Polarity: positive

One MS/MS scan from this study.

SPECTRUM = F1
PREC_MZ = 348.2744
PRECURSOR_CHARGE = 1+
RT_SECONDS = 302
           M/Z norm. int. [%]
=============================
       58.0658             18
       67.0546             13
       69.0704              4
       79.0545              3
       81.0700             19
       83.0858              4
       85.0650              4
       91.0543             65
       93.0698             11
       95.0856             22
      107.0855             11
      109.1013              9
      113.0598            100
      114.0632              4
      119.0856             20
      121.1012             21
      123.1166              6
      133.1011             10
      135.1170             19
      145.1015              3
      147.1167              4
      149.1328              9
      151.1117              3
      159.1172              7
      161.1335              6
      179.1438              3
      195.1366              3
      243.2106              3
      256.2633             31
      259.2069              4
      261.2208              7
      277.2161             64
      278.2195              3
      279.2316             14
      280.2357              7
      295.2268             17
Best ion formula, uncertain: C18H38NO5+.
Peaks: 67.0546 C5H7+; 69.0704 C5H9+; 81.0700 C6H9+; 83.0858 C6H11+; 91.0543 C7H7+; 93.0698 C7H9+; 95.0856 C7H11+; 107.0855 C8H11+; 109.1013 C8H13+; 113.0598 C6H9O2+; 119.0856 C9H11+; 121.1012 C9H13+; 123.1166 C9H15+; 133.1011 C10H13+; 135.1170 C10H15+; 147.1167 C11H15+; 149.1328 C11H17+; 159.1172 C12H15+; 161.1335 C12H17+; 256.2633 C16H34NO+ (C2H4O4 lost); 277.2161 C18H29O2+ (H9NO3 lost); 295.2268 C18H31O3+ (2 H2O + NH3 lost)
